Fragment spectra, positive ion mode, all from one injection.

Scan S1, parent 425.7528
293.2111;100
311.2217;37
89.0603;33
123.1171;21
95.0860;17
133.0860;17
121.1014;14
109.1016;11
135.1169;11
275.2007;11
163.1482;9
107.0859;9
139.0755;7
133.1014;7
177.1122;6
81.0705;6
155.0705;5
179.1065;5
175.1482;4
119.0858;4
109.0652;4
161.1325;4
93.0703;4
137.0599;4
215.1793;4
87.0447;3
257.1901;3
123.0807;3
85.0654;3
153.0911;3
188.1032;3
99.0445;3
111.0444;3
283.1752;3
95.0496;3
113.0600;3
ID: Low-mass fragments fit 163.1482 C12H19+, 135.1169 C10H15+, 123.1171 C9H15+, 109.1016 C8H13+, 107.0859 C8H11+, 95.0860 C7H11+, 89.0603 C4H9O2+, 81.0705 C6H9+. Commonly read as 89.0603 (polyethylene glycol unit), though other structures fit. No formula scored well. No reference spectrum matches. It comes off at 313 s.

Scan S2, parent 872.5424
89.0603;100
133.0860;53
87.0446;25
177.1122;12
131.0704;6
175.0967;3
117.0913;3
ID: [M+NH4]+ of C38H78O20, probably OCCOCCOCCOCCOCCOCCOCCOCCOCCOCCOCCOCCOCCOCCOCCOCCOCCOCCOCCO. Likely class: Organooxygen compounds. It comes off at 317 s.
Annotated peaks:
  m/z 87.0446 C4H7O2+
  m/z 89.0603 C4H9O2+ (*CCOCCO)
  m/z 131.0704 C6H11O3+
  m/z 177.1122 C8H17O4+ (*CCOCCOCCOCCO)
Chance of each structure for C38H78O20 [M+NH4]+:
  OCCOCCOCCOCCOCCOCCOCCOCCOCCOCCOCCOCCOCCOCCOCCOCCOCCOCCOCCO, p=0.73
  not listed, p=0.27

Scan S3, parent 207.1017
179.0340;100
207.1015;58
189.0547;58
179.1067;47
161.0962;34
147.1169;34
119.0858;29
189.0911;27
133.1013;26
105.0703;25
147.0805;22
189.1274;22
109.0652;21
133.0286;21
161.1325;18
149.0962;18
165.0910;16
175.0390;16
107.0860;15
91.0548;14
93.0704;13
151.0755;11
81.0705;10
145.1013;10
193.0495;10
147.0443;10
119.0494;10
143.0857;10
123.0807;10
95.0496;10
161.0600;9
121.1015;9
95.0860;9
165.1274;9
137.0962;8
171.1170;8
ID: Ion formula C12H15O3+; adduct and structure open. It comes off at 350 s.
Annotated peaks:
  m/z 81.0705 C6H9+
  m/z 91.0548 C7H7+
  m/z 93.0704 C7H9+
  m/z 95.0496 C6H7O+
  m/z 95.0860 C7H11+
  m/z 105.0703 C8H9+
  m/z 107.0860 C8H11+
  m/z 109.0652 C7H9O+ (C5H6O2 lost)
  m/z 119.0494 C8H7O+ (C4H8O2 lost)
  m/z 119.0858 C9H11+ (C3H4O3 lost)
  m/z 133.0286 C8H5O2+ (C4H10O lost)
  m/z 143.0857 C11H11+ (CH2O2 + H2O lost)
  m/z 145.1013 C11H13+ (CH2O3 lost)
  m/z 147.0443 C9H7O2+ (C3H8O lost)
  m/z 147.0805 C10H11O+ (C2H4O2 lost)
  m/z 151.0755 C9H11O2+ (C3H4O lost)
  m/z 161.0600 C10H9O2+ (C2H6O lost)
  m/z 161.0962 C11H13O+ (CH2O2 lost)
  m/z 165.0910 C10H13O2+ (C2H2O lost)
  m/z 179.1067 C11H15O2+ (CO lost)
  m/z 189.0911 C12H13O2+ (H2O lost)
  m/z 207.1015 C12H15O3+ (precursor)

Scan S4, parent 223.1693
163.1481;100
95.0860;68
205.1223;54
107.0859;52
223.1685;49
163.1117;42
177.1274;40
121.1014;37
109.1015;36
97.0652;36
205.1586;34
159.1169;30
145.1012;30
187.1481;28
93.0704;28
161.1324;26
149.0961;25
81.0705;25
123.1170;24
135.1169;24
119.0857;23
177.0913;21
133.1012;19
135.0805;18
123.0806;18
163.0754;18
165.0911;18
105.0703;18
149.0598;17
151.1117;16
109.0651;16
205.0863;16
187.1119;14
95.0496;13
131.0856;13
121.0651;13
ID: Ion C14H23O2+, likely [M+H]+ of C14H22O2; structure open. It comes off at 402 s.
Annotated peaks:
  m/z 81.0705 C6H9+
  m/z 93.0704 C7H9+
  m/z 95.0496 C6H7O+
  m/z 95.0860 C7H11+
  m/z 97.0652 C6H9O+
  m/z 105.0703 C8H9+
  m/z 107.0859 C8H11+
  m/z 109.0651 C7H9O+
  m/z 109.1015 C8H13+
  m/z 119.0857 C9H11+
  m/z 121.0651 C8H9O+
  m/z 123.1170 C9H15+
  m/z 135.1169 C10H15+ (C4H8O2 lost)
  m/z 145.1012 C11H13+ (C3H10O2 lost)
  m/z 151.1117 C10H15O+ (C4H8O lost)
  m/z 159.1169 C12H15+ (C2H8O2 lost)
  m/z 161.1324 C12H17+ (C2H6O2 lost)
  m/z 163.1117 C11H15O+ (C3H8O lost)
  m/z 163.1481 C12H19+ (C2H4O2 lost)
  m/z 165.0911 C10H13O2+ (C4H10 lost)
  m/z 177.1274 C12H17O+ (C2H6O lost)
  m/z 187.1481 C14H19+ (2 H2O lost)
  m/z 205.1586 C14H21O+ (H2O lost)
  m/z 223.1685 C14H23O2+ (precursor)

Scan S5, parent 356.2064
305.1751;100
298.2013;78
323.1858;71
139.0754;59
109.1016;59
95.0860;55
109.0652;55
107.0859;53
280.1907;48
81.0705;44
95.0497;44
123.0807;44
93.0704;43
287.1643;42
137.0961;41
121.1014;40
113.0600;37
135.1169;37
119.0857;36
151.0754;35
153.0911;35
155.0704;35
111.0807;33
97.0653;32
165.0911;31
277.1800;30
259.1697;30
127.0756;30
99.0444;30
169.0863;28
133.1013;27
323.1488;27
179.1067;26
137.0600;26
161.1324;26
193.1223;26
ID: Ion formula probably C18H30NO6+. It comes off at 434 s.
Annotated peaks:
  m/z 81.0705 C6H9+
  m/z 93.0704 C7H9+
  m/z 95.0497 C6H7O+
  m/z 95.0860 C7H11+
  m/z 97.0653 C6H9O+
  m/z 99.0444 C5H7O2+
  m/z 107.0859 C8H11+
  m/z 109.0652 C7H9O+
  m/z 109.1016 C8H13+
  m/z 111.0807 C7H11O+
  m/z 113.0600 C6H9O2+
  m/z 119.0857 C9H11+
  m/z 127.0756 C7H11O2+
  m/z 135.1169 C10H15+
  m/z 137.0600 C8H9O2+
  m/z 139.0754 C8H11O2+
  m/z 151.0754 C9H11O2+
  m/z 153.0911 C9H13O2+
  m/z 155.0704 C8H11O3+
  m/z 161.1324 C12H17+
  m/z 165.0911 C10H13O2+
  m/z 169.0863 C9H13O3+
  m/z 179.1067 C11H15O2+
  m/z 193.1223 C12H17O2+
  m/z 259.1697 C17H23O2+ (CH7NO4 lost)
  m/z 277.1800 C17H25O3+ (CH5NO3 lost)
  m/z 280.1907 C16H26NO3+ (C2H4O3 lost)
  m/z 298.2013 C16H28NO4+ (C2H2O2 lost)

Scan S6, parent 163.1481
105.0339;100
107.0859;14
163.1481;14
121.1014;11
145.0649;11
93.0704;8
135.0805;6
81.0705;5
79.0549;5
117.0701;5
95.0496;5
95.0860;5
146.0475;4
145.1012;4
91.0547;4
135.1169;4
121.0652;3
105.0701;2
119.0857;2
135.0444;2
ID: Ion formula probably C12H19+. Possibly formed in the source. It comes off at 440 s.

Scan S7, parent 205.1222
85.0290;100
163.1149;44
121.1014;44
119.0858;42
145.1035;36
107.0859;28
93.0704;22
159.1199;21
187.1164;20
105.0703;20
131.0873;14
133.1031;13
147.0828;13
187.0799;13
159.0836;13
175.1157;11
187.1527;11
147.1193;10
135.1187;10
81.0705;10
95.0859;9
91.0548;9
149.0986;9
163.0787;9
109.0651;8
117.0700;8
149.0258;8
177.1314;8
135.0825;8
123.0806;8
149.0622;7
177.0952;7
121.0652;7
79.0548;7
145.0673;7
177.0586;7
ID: Low-mass fragments fit 121.0652 C8H9O+, 119.0858 C9H11+, 117.0700 C9H9+, 109.0651 C7H9O+, 107.0859 C8H11+, 105.0703 C8H9+, 95.0859 C7H11+, 93.0704 C7H9+, 91.0548 C7H7+, 85.0290 C4H5O2+, 81.0705 C6H9+, 79.0548 C6H7+. No formula scored well. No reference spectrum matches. It comes off at 466 s.

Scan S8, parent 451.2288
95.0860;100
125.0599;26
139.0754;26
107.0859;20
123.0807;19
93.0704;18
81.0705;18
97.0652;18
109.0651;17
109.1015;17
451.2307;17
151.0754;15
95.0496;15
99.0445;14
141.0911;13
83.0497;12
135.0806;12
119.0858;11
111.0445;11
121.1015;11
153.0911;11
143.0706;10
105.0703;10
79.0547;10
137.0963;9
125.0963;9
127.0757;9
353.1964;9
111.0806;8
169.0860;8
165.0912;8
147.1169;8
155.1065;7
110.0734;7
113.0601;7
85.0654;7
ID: Low-mass fragments fit 147.1169 C11H15+, 143.0706 C7H11O3+, 141.0911 C8H13O2+, 127.0757 C7H11O2+, 125.0963 C8H13O+, 125.0599 C7H9O2+, 119.0858 C9H11+, 113.0601 C6H9O2+, 111.0806 C7H11O+, 111.0445 C6H7O2+, 109.1015 C8H13+, 109.0651 C7H9O+, 107.0859 C8H11+, 105.0703 C8H9+, 99.0445 C5H7O2+, 97.0652 C6H9O+, 95.0860 C7H11+, 95.0496 C6H7O+, 93.0704 C7H9+, 85.0654 C5H9O+, 83.0497 C5H7O+, 81.0705 C6H9+, 79.0547 C6H7+. Formula candidates: C19H35N2O10+, score 0.43. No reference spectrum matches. It comes off at 498 s.

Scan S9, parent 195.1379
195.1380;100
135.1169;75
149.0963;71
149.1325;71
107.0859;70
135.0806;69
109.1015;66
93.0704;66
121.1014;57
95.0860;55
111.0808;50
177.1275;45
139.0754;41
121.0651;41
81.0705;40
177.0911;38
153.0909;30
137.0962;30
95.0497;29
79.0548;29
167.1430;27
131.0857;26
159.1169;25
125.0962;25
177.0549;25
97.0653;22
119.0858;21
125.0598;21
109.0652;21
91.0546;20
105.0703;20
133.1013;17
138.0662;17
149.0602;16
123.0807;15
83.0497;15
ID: Ion formula C12H19O2+; adduct and structure open. A better scan would help confirm this. It comes off at 500 s.
Annotated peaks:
  m/z 79.0548 C6H7+
  m/z 81.0705 C6H9+
  m/z 83.0497 C5H7O+
  m/z 91.0546 C7H7+
  m/z 93.0704 C7H9+
  m/z 95.0497 C6H7O+
  m/z 95.0860 C7H11+
  m/z 97.0653 C6H9O+ (C6H10O lost)
  m/z 105.0703 C8H9+ (C4H10O2 lost)
  m/z 107.0859 C8H11+ (C4H8O2 lost)
  m/z 109.0652 C7H9O+ (C5H10O lost)
  m/z 109.1015 C8H13+ (C4H6O2 lost)
  m/z 111.0808 C7H11O+ (C5H8O lost)
  m/z 119.0858 C9H11+ (C3H8O2 lost)
  m/z 121.0651 C8H9O+ (C4H10O lost)
  m/z 125.0598 C7H9O2+ (C5H10 lost)
  m/z 125.0962 C8H13O+ (C4H6O lost)
  m/z 131.0857 C10H11+ (C2H8O2 lost)
  m/z 135.1169 C10H15+ (C2H4O2 lost)
  m/z 139.0754 C8H11O2+ (C4H8 lost)
  m/z 149.1325 C11H17+ (CH2O2 lost)
  m/z 153.0909 C9H13O2+ (C3H6 lost)
  m/z 159.1169 C12H15+ (2 H2O lost)
  m/z 167.1430 C11H19O+ (CO lost)
  m/z 177.1275 C12H17O+ (H2O lost)
  m/z 195.1380 C12H19O2+ (precursor)

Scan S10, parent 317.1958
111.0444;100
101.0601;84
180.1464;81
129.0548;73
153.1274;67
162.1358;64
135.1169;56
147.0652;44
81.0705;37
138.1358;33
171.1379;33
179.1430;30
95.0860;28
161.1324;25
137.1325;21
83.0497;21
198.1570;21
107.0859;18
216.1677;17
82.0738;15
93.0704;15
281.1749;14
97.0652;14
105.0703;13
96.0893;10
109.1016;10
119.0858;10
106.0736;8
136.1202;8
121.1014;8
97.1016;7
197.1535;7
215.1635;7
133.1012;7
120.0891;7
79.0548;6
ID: Ion C16H29O6+, likely [M+H]+ of C16H28O6; structure open. It comes off at 507 s.
Annotated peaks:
  m/z 79.0548 C6H7+
  m/z 81.0705 C6H9+
  m/z 83.0497 C5H7O+
  m/z 93.0704 C7H9+
  m/z 95.0860 C7H11+
  m/z 97.0652 C6H9O+
  m/z 97.1016 C7H13+
  m/z 101.0601 C5H9O2+
  m/z 105.0703 C8H9+
  m/z 107.0859 C8H11+
  m/z 109.1016 C8H13+
  m/z 111.0444 C6H7O2+
  m/z 119.0858 C9H11+
  m/z 129.0548 C6H9O3+
  m/z 135.1169 C10H15+
  m/z 137.1325 C10H17+
  m/z 147.0652 C6H11O4+
  m/z 153.1274 C10H17O+
  m/z 161.1324 C12H17+
  m/z 171.1379 C10H19O2+
  m/z 179.1430 C12H19O+
  m/z 197.1535 C12H21O2+
  m/z 281.1749 C16H25O4+ (2 H2O lost)

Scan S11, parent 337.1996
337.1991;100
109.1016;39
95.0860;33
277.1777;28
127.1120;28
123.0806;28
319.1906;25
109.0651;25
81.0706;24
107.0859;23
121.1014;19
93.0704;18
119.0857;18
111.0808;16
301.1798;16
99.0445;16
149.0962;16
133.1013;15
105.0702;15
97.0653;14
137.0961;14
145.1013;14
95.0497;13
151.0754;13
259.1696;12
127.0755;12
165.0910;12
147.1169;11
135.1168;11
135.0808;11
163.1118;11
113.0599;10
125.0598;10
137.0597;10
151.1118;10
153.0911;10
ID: Mass differences fit H2O to 319.1906, 2 H2O to 301.1798. Low-mass fragments fit 163.1118 C11H15O+, 151.1118 C10H15O+, 147.1169 C11H15+, 145.1013 C11H13+, 135.1168 C10H15+, 127.1120 C8H15O+, 127.0755 C7H11O2+, 125.0598 C7H9O2+, 119.0857 C9H11+, 113.0599 C6H9O2+, 111.0808 C7H11O+, 109.1016 C8H13+, 109.0651 C7H9O+, 107.0859 C8H11+, 105.0702 C8H9+, 99.0445 C5H7O2+, 97.0653 C6H9O+, 95.0860 C7H11+, 95.0497 C6H7O+, 93.0704 C7H9+, 81.0706 C6H9+. No formula scored well. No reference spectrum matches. It comes off at 519 s.

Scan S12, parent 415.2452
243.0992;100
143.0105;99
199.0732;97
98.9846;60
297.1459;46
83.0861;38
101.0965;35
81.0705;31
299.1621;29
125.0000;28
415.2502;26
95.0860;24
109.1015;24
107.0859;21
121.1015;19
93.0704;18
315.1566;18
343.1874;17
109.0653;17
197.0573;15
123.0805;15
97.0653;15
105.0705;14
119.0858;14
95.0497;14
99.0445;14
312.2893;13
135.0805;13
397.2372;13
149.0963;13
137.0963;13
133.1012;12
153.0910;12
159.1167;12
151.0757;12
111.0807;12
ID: Tentatively bis(2-butoxyethyl) 2-(3-hydroxybutoxy)ethyl phosphate, CCCCOCCOP(=O)(OCCOCCCC)OCCOCCC(C)O (C18H39O8P, [M+H]+). Likely class: Organic phosphoric acids and derivatives. It comes off at 540 s.
Annotated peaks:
  m/z 81.0705 C6H9+
  m/z 83.0861 C6H11+
  m/z 93.0704 C7H9+
  m/z 95.0497 C6H7O+
  m/z 95.0860 C7H11+
  m/z 97.0653 C6H9O+
  m/z 98.9846 H4O4P+
  m/z 99.0445 C5H7O2+
  m/z 101.0965 C6H13O+
  m/z 105.0705 C8H9+
  m/z 107.0859 C8H11+
  m/z 109.0653 C7H9O+
  m/z 109.1015 C8H13+
  m/z 111.0807 C7H11O+
  m/z 119.0858 C9H11+
  m/z 125.0000 C2H6O4P+
  m/z 143.0105 C2H8O5P+
  m/z 151.0757 C9H11O2+
  m/z 153.0910 C9H13O2+
  m/z 159.1167 C12H15+
  m/z 197.0573 C6H14O5P+
  m/z 199.0732 C6H16O5P+
  m/z 243.0992 C8H20O6P+
  m/z 297.1459 C12H26O6P+
  m/z 299.1621 C12H28O6P+
  m/z 315.1566 C12H28O7P+
  m/z 397.2372 C18H38O7P+ (H2O lost)
  m/z 415.2502 C18H40O8P+ (precursor)
Chance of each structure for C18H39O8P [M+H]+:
  bis(2-butoxyethyl) 2-(3-hydroxybutoxy)ethyl phosphate, CCCCOCCOP(=O)(OCCOCCCC)OCCOCCC(C)O, p=0.56
  bis(2-butoxyethyl) 2-(4-hydroxybutoxy)ethyl phosphate, CCCCOCCOP(=O)(OCCOCCCC)OCCOCCCCO, p=0.10
  bis(2-butoxyethyl) 2-(1-hydroxybutoxy)ethyl phosphate, CCCCOCCOP(=O)(OCCOCCCC)OCCOC(O)CCC, p=0.05
  bis(2-butoxyethyl) 2-(2-hydroxybutoxy)ethyl phosphate, CCCCOCCOP(=O)(OCCOCCCC)OCCOCC(O)CC (in silico), p=0.04
  not listed, p=0.25

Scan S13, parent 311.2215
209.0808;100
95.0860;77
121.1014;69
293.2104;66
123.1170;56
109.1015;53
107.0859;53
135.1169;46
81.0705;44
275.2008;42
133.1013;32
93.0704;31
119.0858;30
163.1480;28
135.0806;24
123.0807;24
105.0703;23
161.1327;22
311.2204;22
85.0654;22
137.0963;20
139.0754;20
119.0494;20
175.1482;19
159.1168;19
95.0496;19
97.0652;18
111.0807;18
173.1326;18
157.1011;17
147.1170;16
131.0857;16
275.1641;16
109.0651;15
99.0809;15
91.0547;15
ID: Ion formula C18H31O4+; adduct and structure open. It comes off at 555 s.
Annotated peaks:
  m/z 81.0705 C6H9+
  m/z 85.0654 C5H9O+
  m/z 91.0547 C7H7+
  m/z 93.0704 C7H9+
  m/z 95.0496 C6H7O+
  m/z 95.0860 C7H11+
  m/z 97.0652 C6H9O+
  m/z 99.0809 C6H11O+
  m/z 105.0703 C8H9+
  m/z 107.0859 C8H11+
  m/z 109.0651 C7H9O+
  m/z 109.1015 C8H13+
  m/z 111.0807 C7H11O+
  m/z 119.0494 C8H7O+
  m/z 119.0858 C9H11+
  m/z 123.1170 C9H15+
  m/z 131.0857 C10H11+
  m/z 135.1169 C10H15+
  m/z 139.0754 C8H11O2+
  m/z 147.1170 C11H15+
  m/z 157.1011 C12H13+
  m/z 159.1168 C12H15+
  m/z 161.1327 C12H17+
  m/z 163.1480 C12H19+
  m/z 175.1482 C13H19+
  m/z 275.2008 C18H27O2+ (2 H2O lost)
  m/z 311.2204 C18H31O4+ (precursor)

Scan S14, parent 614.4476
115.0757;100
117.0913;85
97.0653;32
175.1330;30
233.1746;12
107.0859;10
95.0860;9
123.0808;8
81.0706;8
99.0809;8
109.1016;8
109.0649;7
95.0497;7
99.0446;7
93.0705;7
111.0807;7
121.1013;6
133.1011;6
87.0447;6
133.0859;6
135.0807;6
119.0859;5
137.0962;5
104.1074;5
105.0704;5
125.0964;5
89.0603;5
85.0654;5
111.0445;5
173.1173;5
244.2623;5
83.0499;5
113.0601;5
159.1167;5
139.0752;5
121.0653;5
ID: Ion C30H64NO11+, likely [M+NH4]+ of C30H60O11; structure open. Likely class: Organooxygen compounds. It comes off at 561 s.
Annotated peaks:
  m/z 81.0706 C6H9+
  m/z 83.0499 C5H7O+
  m/z 85.0654 C5H9O+
  m/z 87.0447 C4H7O2+
  m/z 89.0603 C4H9O2+
  m/z 93.0705 C7H9+
  m/z 95.0497 C6H7O+
  m/z 95.0860 C7H11+
  m/z 97.0653 C6H9O+
  m/z 99.0446 C5H7O2+
  m/z 99.0809 C6H11O+
  m/z 105.0704 C8H9+
  m/z 107.0859 C8H11+
  m/z 109.0649 C7H9O+
  m/z 109.1016 C8H13+
  m/z 111.0445 C6H7O2+
  m/z 111.0807 C7H11O+
  m/z 113.0601 C6H9O2+
  m/z 115.0757 C6H11O2+
  m/z 117.0913 C6H13O2+
  m/z 119.0859 C9H11+
  m/z 121.0653 C8H9O+
  m/z 125.0964 C8H13O+
  m/z 139.0752 C8H11O2+
  m/z 159.1167 C12H15+
  m/z 173.1173 C9H17O3+
  m/z 175.1330 C9H19O3+
  m/z 233.1746 C12H25O4+
Chance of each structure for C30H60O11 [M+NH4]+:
  CC(O)COC(C)COC(C)COC(C)COC(C)COC(C)COC(C)COC(C)COC(C)COCC1CO1 (in silico), p=0.14
  CC(CO)OCC(C)OCC(C)OCC(C)OCC(C)OCC(C)OCC(C)OCC(C)OCC(C)OCC1CO1 (in silico), p=0.03
  not listed, p=0.83

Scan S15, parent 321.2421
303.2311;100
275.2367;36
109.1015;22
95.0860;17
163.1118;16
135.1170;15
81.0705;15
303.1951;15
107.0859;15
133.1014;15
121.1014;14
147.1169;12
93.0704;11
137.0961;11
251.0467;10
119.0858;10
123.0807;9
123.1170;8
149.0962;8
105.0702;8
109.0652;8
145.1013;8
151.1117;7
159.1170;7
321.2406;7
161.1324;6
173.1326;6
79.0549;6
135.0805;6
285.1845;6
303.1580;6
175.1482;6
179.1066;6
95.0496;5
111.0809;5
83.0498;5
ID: Ion C20H33O3+, likely [M+H]+ of C20H32O3; structure open. It comes off at 566 s.
Annotated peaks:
  m/z 79.0549 C6H7+
  m/z 81.0705 C6H9+
  m/z 83.0498 C5H7O+
  m/z 93.0704 C7H9+
  m/z 95.0496 C6H7O+
  m/z 95.0860 C7H11+
  m/z 105.0702 C8H9+
  m/z 107.0859 C8H11+
  m/z 109.0652 C7H9O+
  m/z 109.1015 C8H13+
  m/z 111.0809 C7H11O+
  m/z 119.0858 C9H11+
  m/z 123.1170 C9H15+
  m/z 135.1170 C10H15+
  m/z 145.1013 C11H13+
  m/z 147.1169 C11H15+
  m/z 151.1117 C10H15O+
  m/z 159.1170 C12H15+
  m/z 161.1324 C12H17+
  m/z 163.1118 C11H15O+
  m/z 173.1326 C13H17+
  m/z 175.1482 C13H19+
  m/z 179.1066 C11H15O2+
  m/z 275.2367 C19H31O+ (CH2O2 lost)
  m/z 321.2406 C20H33O3+ (precursor)
Chance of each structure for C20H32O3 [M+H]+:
  12,15-Epoxy-13,14-dimethyloctadeca-12,14,16-trienoic acid, CC=Cc1oc(CCCCCCCCCCC(=O)O)c(C)c1C, p=0.40
  6-Oxocativic acid, CC1=CC(=O)C2C(C)(C)CCCC2(C)C1CCC(C)CC(=O)O, p=0.06
  not listed, p=0.54

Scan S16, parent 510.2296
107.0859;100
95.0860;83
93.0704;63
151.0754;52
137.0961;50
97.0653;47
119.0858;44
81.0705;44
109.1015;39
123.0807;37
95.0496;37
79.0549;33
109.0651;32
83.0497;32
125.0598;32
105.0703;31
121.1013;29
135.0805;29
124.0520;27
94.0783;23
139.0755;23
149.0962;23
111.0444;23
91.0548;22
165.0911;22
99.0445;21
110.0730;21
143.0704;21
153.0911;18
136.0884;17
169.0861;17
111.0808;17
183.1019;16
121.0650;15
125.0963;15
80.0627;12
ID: Low-mass fragments fit 143.0704 C7H11O3+, 125.0963 C8H13O+, 125.0598 C7H9O2+, 121.0650 C8H9O+, 119.0858 C9H11+, 111.0808 C7H11O+, 111.0444 C6H7O2+, 109.1015 C8H13+, 109.0651 C7H9O+, 107.0859 C8H11+, 105.0703 C8H9+, 99.0445 C5H7O2+, 97.0653 C6H9O+, 95.0860 C7H11+, 95.0496 C6H7O+, 93.0704 C7H9+, 91.0548 C7H7+, 83.0497 C5H7O+, 81.0705 C6H9+, 79.0549 C6H7+. Commonly read as 91.0548 (benzyl or tropylium), though other structures fit. Formula candidates: C29H36NO5S+, score 0.19; C23H37NNaO10+, score 0.08. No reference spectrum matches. It comes off at 576 s.

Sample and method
Species named by the depositors: Lingulodinium
Instrument: Q Exactive
Method: positive mode
Setting: coastal pier, red tide bloom
Material: sea spray aerosol (PPL extracted)
Title: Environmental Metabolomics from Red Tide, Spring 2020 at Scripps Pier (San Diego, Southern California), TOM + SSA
